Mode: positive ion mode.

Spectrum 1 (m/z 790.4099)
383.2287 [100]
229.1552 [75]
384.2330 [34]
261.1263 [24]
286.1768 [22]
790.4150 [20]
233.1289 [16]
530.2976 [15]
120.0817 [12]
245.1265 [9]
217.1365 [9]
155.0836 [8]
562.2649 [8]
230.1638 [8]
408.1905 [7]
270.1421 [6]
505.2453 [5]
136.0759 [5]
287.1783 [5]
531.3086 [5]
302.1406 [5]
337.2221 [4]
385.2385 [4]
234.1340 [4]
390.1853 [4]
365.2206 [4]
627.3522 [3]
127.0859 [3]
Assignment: [M+H]+ of C41H55N7O9; probably CCC(C)C(NC(=O)C1CCCN1C(=O)CNC(=O)C1CCCN1C(=O)C(Cc1ccccc1)NC(=O)C1CCCN1C(=O)C(N)Cc1ccc(O)cc1)C(=O)O or a near isomer. Estimated probability 0.72. RT 176 s.
Candidates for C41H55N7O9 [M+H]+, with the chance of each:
- CCC(C)C(NC(=O)C1CCCN1C(=O)CNC(=O)C1CCCN1C(=O)C(Cc1ccccc1)NC(=O)C1CCCN1C(=O)C(N)Cc1ccc(O)cc1)C(=O)O, p=0.72
- something else, p=0.28
Annotated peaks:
- 120.0817 = C8H10N+
- 136.0759 = C8H10NO+
- 155.0836 = C12H11+
- 229.1552 = C11H21N2O3+
- 233.1289 = C13H17N2O2+
- 790.4150 = C41H56N7O9+ (precursor)

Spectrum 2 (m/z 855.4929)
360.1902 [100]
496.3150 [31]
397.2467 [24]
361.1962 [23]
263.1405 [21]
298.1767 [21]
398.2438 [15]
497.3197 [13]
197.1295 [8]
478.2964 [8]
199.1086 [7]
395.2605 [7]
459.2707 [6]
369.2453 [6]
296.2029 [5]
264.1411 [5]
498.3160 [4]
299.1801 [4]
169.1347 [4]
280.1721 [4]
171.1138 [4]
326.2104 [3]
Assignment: Tentatively CC(C)C(NC(=O)C(NC(=O)C1CCCN1C(=O)C(N)C(C)O)C(C)C)C(=O)NC(C(=O)N1CCCC1C(=O)N1CCCC1C(=O)NC(Cc1ccccc1)C(=O)O)C(C)C or a related isomer (C43H66N8O10, [M+H]+). Class: Polypeptides. This scan alone may not settle the call. Estimated probability 0.51. RT 177 s.
Candidates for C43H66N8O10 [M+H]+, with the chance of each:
- CC(C)C(NC(=O)C(NC(=O)C1CCCN1C(=O)C(N)C(C)O)C(C)C)C(=O)NC(C(=O)N1CCCC1C(=O)N1CCCC1C(=O)NC(Cc1ccccc1)C(=O)O)C(C)C, p=0.51
- something else, p=0.49
Annotated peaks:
- 169.1347 = C9H17N2O+
- 197.1295 = C10H17N2O2+
- 199.1086 = C9H15N2O3+

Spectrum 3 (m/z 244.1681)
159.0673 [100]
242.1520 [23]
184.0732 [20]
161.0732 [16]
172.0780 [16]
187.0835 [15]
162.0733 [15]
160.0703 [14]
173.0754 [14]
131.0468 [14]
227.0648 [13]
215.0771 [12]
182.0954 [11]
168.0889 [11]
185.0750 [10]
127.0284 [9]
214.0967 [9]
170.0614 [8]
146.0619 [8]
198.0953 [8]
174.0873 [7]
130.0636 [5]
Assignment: Tentative composition C16H22NO+. RT 199 s.

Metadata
Source: Pseudomonas aeruginosa
Acquired on: microTOF LC
Study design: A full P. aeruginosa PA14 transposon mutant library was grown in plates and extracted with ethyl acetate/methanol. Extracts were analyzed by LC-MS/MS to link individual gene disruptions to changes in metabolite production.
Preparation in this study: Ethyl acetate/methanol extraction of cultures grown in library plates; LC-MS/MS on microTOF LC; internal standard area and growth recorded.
Extract: ethyl acetate/methanol
Strain: PA14
Genotype: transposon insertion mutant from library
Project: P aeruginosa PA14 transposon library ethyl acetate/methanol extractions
